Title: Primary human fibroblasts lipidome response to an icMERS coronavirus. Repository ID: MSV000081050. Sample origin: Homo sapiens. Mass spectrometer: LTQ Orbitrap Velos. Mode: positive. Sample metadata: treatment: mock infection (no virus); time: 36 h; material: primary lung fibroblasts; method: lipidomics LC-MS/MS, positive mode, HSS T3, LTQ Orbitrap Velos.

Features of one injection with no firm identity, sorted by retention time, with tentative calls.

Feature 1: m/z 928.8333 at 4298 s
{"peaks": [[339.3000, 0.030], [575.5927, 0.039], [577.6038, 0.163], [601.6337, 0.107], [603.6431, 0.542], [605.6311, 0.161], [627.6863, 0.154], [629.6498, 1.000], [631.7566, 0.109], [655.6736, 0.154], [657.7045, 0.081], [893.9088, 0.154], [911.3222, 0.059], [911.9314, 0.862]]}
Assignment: Best ion formula, uncertain: C59H110NO6+. This scan alone may not settle the call.

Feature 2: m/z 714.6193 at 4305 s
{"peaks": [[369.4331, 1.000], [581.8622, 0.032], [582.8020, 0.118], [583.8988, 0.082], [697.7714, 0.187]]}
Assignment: The ion is C49H80NO2+. This scan alone may not settle the call. Some main peaks are unassigned, so the spectrum may be mixed.

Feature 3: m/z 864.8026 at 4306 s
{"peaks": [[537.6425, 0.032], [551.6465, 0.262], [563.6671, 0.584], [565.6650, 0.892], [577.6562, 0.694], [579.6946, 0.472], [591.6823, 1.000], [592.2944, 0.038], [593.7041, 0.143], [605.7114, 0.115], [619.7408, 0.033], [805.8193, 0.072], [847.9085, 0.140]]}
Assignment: Best ion formula, uncertain: C54H106NO6+.

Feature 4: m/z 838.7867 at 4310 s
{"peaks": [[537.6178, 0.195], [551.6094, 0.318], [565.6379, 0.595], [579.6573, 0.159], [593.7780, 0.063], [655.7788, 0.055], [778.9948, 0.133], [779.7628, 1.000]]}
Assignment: Best ion formula, uncertain: C52H104NO6+.

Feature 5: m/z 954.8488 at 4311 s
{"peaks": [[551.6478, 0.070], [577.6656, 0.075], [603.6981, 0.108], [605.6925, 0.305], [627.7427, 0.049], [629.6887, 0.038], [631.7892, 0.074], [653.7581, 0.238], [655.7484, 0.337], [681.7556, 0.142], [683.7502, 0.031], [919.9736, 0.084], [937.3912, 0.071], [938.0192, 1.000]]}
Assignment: Best ion formula, uncertain: C61H112NO6+.

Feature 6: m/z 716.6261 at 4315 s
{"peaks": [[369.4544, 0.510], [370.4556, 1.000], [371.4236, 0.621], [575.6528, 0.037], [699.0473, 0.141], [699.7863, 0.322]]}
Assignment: Best ion formula, uncertain: C49H80NO2+. What was isolated is the M+2 isotope of that ion.

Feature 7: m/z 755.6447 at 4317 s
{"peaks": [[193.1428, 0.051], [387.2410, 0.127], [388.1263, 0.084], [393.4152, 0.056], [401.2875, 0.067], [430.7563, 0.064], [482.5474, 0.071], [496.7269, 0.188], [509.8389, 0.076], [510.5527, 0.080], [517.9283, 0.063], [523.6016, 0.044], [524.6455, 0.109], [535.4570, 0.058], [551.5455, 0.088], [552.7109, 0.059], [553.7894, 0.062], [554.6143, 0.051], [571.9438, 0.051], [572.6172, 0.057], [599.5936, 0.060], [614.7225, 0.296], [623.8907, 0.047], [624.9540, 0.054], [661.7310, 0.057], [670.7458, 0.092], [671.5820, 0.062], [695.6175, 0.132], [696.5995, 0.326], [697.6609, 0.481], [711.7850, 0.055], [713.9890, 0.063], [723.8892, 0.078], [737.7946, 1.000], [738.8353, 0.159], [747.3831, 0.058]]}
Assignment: Best ion formula, uncertain: C44H88N2O5P+. This scan alone may not settle the call.

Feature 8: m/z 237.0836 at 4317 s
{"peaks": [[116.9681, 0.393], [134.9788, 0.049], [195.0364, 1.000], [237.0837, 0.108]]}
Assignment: Reads as calcium adduct ion (CaC8H21O3S+).
